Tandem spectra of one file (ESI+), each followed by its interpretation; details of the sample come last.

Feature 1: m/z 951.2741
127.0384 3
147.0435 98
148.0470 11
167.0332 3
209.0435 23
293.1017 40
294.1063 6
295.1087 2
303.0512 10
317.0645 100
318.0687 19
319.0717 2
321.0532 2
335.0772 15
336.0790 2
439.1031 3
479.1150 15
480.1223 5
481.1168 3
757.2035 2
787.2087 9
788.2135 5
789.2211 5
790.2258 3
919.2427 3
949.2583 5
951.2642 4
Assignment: C43H51O24+; most likely C43H50O24 as [M+H]+. No structure assigned. RT 4.3 min.

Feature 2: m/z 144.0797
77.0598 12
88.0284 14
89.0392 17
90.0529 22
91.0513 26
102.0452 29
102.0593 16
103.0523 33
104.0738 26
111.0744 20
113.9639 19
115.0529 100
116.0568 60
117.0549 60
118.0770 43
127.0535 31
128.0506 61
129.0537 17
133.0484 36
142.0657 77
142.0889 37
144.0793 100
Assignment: Neutral losses: NH3 to 127.0535. Tentative composition C10H10N+. A better scan would help confirm this. RT 3.2 min.

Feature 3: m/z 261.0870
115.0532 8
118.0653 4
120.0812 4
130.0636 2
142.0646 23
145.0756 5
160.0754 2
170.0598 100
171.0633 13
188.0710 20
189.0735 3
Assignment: Assigned ions: 188.0710 C11H10NO2+, 170.0598 C11H8NO+, 142.0646 C10H8N+. Tentatively O=C(O)C1Cc2c([nH]c3ccccc23)C(C(=O)O)N1 (C13H12N2O4, [M+H]+). RT 3.7 min.
Ranked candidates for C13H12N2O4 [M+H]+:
- O=C(O)C1Cc2c([nH]c3ccccc23)C(C(=O)O)N1, p=0.59
- not listed, p=0.41

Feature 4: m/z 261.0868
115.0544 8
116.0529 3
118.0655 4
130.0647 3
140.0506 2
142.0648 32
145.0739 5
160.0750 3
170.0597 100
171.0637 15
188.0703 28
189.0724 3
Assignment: Assigned ions: 170.0597 C11H8NO+, 142.0648 C10H8N+. Tentatively O=C(O)C1Cc2c([nH]c3ccccc23)C(C(=O)O)N1 (C13H12N2O4, [M+H]+). RT 3.3 min.
Ranked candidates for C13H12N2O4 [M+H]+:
- O=C(O)C1Cc2c([nH]c3ccccc23)C(C(=O)O)N1, p=0.59
- not listed, p=0.41

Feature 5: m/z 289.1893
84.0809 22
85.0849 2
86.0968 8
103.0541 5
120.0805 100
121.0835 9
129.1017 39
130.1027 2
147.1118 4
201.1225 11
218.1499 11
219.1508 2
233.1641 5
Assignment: Fragments with one fitting formula: 120.0805 C8H10N+, 103.0541 C8H7+, 86.0968 C5H12N+, 84.0809 C5H10N+. Candidate ion formulas, none certain: C17H25N2O2+, score 0.12. RT 4.2 min.

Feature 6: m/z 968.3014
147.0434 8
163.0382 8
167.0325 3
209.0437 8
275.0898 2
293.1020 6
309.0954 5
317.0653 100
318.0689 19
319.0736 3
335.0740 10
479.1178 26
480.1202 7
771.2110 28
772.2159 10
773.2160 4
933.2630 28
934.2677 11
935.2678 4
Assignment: Neutral losses: H2O + NH3 to 933.2630. Tentative composition C43H54NO24+. RT 4.5 min.

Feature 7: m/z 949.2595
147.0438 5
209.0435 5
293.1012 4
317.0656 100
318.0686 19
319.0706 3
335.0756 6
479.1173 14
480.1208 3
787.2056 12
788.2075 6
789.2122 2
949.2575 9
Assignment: Neutral losses: C6H10O5 to 787.2056. Assigned ions: 479.1173 C22H23O12+, 317.0656 C16H13O7+. Tentatively COc1cc(-c2[o+]c3cc(O)cc(OC4OC(CO)C(O)C(O)C4O)c3cc2OC2OC(COC3OC(C)C(OC(=O)C=Cc4ccc(O)c(O)c4)C(O)C3O)C(O)C(O)C2O)cc(O)c1O or a related isomer (C43H49O24, [M]+). RT 4.5 min.
Ranked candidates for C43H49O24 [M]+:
- COc1cc(-c2[o+]c3cc(O)cc(OC4OC(CO)C(O)C(O)C4O)c3cc2OC2OC(COC3OC(C)C(OC(=O)C=Cc4ccc(O)c(O)c4)C(O)C3O)C(O)C(O)C2O)cc(O)c1O, p=0.38
- COc1cc(-c2[o+]c3cc(O)cc(OC4OC(CO)C(O)C(O)C4O)c3cc2OC2OC(COC3OC(C)C(O)C(O)C3O)C(O)C(OC(=O)C=Cc3ccc(O)c(O)c3)C2O)cc(O)c1O, p=0.06
- not listed, p=0.56

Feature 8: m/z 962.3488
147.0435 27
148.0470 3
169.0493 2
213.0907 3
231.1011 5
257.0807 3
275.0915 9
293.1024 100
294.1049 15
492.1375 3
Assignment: Tentative composition C42H60NO24+. RT 4.4 min.

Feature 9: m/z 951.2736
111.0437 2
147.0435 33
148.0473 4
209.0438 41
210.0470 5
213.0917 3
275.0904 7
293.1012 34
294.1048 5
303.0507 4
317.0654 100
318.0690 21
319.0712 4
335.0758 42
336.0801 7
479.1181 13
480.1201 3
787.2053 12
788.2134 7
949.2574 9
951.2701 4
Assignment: C43H51O24+; most likely C43H50O24 as [M+H]+. No structure assigned. Likely class: Flavonoids. RT 4.5 min.

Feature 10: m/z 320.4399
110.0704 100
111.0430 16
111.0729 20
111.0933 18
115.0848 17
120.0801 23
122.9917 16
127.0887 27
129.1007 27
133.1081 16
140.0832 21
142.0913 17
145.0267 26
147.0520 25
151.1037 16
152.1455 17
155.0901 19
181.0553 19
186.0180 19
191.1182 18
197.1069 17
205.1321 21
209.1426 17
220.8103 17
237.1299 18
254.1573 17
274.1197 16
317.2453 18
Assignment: Fragments with one fitting formula: 120.0801 C8H10N+, 110.0704 C5H8N3+. RT 3.8 min.

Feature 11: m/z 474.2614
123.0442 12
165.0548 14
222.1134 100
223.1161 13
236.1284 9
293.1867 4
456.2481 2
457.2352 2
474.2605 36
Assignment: Likely Di-dihydrocaffeoyl spermidine, O=C(CCc1ccc(O)c(O)c1)NCCCCNCCCNC(=O)CCc1ccc(O)c(O)c1 (C25H35N3O6, [M+H]+). RT 4.2 min.
Ranked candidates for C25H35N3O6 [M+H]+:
- Di-dihydrocaffeoyl spermidine, O=C(CCc1ccc(O)c(O)c1)NCCCCNCCCNC(=O)CCc1ccc(O)c(O)c1, p=0.81
- NCCCCN(CCCNC(=O)CCc1ccc(O)c(O)c1)C(=O)CCc1ccc(O)c(O)c1, p=0.06
- NCCCNCCCCN(C(=O)CCc1ccc(O)c(O)c1)C(=O)CCc1ccc(O)c(O)c1, p=0.03
- NCCCN(CCCCNC(=O)CCc1ccc(O)c(O)c1)C(=O)CCc1ccc(O)c(O)c1, p=0.03
- not listed, p=0.07

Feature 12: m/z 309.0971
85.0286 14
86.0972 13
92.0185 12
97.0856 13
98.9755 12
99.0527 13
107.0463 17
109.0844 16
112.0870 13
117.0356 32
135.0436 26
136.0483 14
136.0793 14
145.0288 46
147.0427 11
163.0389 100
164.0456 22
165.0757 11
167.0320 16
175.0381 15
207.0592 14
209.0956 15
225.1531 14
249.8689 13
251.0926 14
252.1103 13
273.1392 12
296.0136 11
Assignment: Neutral losses: C6H10O4 to 163.0389. Fragments with one fitting formula: 86.0972 C5H12N+, 85.0286 C4H5O2+. RT 4.2 min.

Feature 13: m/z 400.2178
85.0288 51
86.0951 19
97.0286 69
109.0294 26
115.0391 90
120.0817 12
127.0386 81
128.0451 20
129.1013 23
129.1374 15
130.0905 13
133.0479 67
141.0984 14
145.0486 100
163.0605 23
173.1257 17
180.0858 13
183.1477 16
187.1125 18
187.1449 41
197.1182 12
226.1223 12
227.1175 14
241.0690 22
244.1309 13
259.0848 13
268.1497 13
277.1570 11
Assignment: Main product ions: 145.0486 C6H9O4+, 115.0391 C5H7O3+. C16H34NO10+; most likely C16H30O10 as [M+NH4]+. No structure assigned. RT 4.2 min.

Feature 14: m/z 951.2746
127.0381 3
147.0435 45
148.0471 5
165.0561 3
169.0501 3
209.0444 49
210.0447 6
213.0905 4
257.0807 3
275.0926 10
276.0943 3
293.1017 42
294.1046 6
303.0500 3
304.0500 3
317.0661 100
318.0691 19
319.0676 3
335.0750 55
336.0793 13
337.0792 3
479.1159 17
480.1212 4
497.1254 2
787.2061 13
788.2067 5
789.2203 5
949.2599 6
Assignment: Tentative composition C43H51O24+. RT 4.4 min.

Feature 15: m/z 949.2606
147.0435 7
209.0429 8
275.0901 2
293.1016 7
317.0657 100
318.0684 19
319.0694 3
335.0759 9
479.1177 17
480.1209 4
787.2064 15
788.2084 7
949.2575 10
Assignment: Neutral losses: C6H10O5 to 787.2064. Tentatively COc1cc(-c2[o+]c3cc(O)cc(OC4OC(CO)C(O)C(O)C4O)c3cc2OC2OC(COC3OC(C)C(OC(=O)C=Cc4ccc(O)c(O)c4)C(O)C3O)C(O)C(O)C2O)cc(O)c1O or a related isomer (C43H49O24, [M]+). RT 4.5 min.
Ranked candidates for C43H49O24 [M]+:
- COc1cc(-c2[o+]c3cc(O)cc(OC4OC(CO)C(O)C(O)C4O)c3cc2OC2OC(COC3OC(C)C(OC(=O)C=Cc4ccc(O)c(O)c4)C(O)C3O)C(O)C(O)C2O)cc(O)c1O, p=0.38
- COc1cc(-c2[o+]c3cc(O)cc(OC4OC(CO)C(O)C(O)C4O)c3cc2OC2OC(COC3OC(C)C(O)C(O)C3O)C(O)C(OC(=O)C=Cc3ccc(O)c(O)c3)C2O)cc(O)c1O, p=0.06
- not listed, p=0.56

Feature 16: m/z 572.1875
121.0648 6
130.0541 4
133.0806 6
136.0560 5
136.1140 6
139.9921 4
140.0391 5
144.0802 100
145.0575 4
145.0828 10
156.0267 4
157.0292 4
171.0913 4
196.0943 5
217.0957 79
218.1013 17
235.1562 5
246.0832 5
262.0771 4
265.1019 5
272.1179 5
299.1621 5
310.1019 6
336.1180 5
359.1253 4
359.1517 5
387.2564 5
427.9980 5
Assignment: Fragments with one fitting formula: 144.0802 C10H10N+, 121.0648 C8H9O+. RT 3.3 min.

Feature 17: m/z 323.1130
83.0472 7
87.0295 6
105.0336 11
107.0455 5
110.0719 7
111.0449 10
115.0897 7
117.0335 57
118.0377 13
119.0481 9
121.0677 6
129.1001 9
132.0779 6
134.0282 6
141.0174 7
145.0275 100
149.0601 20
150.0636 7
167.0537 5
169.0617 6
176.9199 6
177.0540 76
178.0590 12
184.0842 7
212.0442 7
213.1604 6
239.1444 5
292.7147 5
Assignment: Neutral losses: C6H10O4 to 177.0540. Peaks explained: 177.0540 C10H9O3+, 145.0275 C9H5O2+. C16H19O7+; most likely C16H18O7 as [M+H]+. No structure assigned. RT 4.5 min.

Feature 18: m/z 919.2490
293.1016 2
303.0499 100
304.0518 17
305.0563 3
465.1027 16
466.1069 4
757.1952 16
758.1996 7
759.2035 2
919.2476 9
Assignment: Neutral losses: C6H10O5 to 757.1952. Tentatively Delphinidin-3-coumaroyl rutinoside-5-glucoside, CC1OC(OCC2OC(Oc3cc4c(OC5OC(CO)C(O)C(O)C5O)cc(O)cc4[o+]c3-c3cc(O)c(O)c(O)c3)C(O)C(O)C2O)C(O)C(O)C1OC(=O)C=Cc1ccc(O)cc1 or a related isomer (C42H47O23, [M]+). RT 4.4 min.
Ranked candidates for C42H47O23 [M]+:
- Delphinidin-3-coumaroyl rutinoside-5-glucoside, CC1OC(OCC2OC(Oc3cc4c(OC5OC(CO)C(O)C(O)C5O)cc(O)cc4[o+]c3-c3cc(O)c(O)c(O)c3)C(O)C(O)C2O)C(O)C(O)C1OC(=O)C=Cc1ccc(O)cc1, p=0.54
- CC1OC(OCC2OC(Oc3cc4c(OC5OC(CO)C(O)C(O)C5O)cc(O)cc4[o+]c3-c3cc(O)c(O)c(O)c3)C(O)C(O)C2O)C(O)C(OC(=O)C=Cc2ccc(O)cc2)C1O, p=0.04
- not listed, p=0.42

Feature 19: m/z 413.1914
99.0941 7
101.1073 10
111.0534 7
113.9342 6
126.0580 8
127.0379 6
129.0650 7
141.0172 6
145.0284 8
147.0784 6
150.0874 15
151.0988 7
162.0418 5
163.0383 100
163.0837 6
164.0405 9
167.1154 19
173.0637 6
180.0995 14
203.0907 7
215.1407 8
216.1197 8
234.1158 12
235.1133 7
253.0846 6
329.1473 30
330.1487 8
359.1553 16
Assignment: C19H29N2O8+; most likely C19H28N2O8 as [M+H]+. No structure assigned. A better scan would help confirm this. RT 2.9 min.
Ranked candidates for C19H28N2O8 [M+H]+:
- O=C(C=Cc1ccc(O)c(O)c1)NCCCCNCC(=O)C(O)C(O)C(O)CO (in silico), p=0.15
- not listed, p=0.85

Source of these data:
Organism: Solanum tuberosum
Mass spectrometer: maXis Impact
Flesh color: Purple
Method: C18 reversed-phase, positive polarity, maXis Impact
Treatment: Steamed
Strain: Purple Majesty
Material: potato tuber
Data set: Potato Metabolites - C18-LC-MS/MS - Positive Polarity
